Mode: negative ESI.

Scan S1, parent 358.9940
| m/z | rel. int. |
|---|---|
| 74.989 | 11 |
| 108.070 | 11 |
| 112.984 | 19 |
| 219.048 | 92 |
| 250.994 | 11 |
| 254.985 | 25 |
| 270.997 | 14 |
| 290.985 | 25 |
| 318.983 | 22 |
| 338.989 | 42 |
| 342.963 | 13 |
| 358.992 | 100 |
Likely inorganic or metal-containing ion. This scan alone may not settle the call. Retention time: 447 s. CE 40.

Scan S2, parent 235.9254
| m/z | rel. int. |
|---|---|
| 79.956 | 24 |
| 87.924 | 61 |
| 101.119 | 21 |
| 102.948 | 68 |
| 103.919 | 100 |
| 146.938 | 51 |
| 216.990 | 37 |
Likely inorganic or metal-containing ion. Retention time: 447 s. CE 40.

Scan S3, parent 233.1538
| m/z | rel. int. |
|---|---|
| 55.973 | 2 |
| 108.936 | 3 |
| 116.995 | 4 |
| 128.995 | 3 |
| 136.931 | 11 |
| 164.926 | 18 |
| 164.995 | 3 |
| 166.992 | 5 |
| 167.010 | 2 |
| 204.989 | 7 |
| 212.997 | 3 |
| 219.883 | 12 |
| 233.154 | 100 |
Ion formula probably C15H21O2-. Another ion of the same compound would help confirm this. Retention time: 447 s. CE 40.

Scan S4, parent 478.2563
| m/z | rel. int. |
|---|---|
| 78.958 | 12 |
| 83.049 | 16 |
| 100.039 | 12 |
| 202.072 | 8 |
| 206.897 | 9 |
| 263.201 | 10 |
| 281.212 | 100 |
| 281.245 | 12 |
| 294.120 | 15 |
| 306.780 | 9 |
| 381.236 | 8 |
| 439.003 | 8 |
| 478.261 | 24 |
Probably PE 17:1, C22H42NO8P, as [M-H]-. The spectrum may be mixed. Retention time: 447 s. CE 40.
Peaks:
281.212: C17H29O3-
263.201: C17H27O2-
202.072: C8H12NO5-
100.039: C4H6NO2-
83.049: C5H7O-
78.958: O3P-

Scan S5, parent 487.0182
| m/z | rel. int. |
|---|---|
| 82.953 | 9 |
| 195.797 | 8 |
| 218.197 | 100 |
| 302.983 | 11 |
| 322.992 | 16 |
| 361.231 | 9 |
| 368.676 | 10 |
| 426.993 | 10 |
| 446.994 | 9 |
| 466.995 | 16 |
Likely inorganic or metal-containing ion. This scan alone may not settle the call. The spectrum may be mixed. Retention time: 448 s. CE 40.

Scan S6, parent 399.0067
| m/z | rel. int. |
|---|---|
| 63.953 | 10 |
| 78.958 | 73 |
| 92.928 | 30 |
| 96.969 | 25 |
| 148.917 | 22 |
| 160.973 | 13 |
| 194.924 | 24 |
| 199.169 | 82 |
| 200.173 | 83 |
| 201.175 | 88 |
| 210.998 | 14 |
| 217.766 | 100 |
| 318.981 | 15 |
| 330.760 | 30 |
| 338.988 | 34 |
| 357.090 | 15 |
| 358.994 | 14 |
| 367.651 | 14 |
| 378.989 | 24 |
Likely inorganic or metal-containing ion. This scan alone may not settle the call. The spectrum may be mixed. Retention time: 447 s. CE 40.

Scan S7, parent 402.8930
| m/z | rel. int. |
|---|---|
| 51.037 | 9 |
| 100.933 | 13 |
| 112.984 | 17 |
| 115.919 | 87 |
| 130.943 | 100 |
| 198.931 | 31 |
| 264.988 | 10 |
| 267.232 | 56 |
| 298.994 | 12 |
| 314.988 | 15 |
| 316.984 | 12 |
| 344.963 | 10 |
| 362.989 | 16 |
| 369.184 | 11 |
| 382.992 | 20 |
Likely inorganic or metal-containing ion. The spectrum may be mixed. Retention time: 447 s. CE 40.

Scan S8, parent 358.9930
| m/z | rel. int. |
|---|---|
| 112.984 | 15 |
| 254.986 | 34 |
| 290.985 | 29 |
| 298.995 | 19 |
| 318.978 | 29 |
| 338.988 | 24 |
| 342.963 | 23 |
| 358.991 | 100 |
Likely inorganic or metal-containing ion. Retention time: 447 s. CE 40.

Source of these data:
Organism or sample type: Edwardsiella tarda
MS platform: Agilent 6470A
Medium: M9 minimal medium
Time: 5 h
Strain: ATCC 15947
Material: Bacterial cells
Treatment: control (no arginine)
Run details: sample source: Wild-type
Title: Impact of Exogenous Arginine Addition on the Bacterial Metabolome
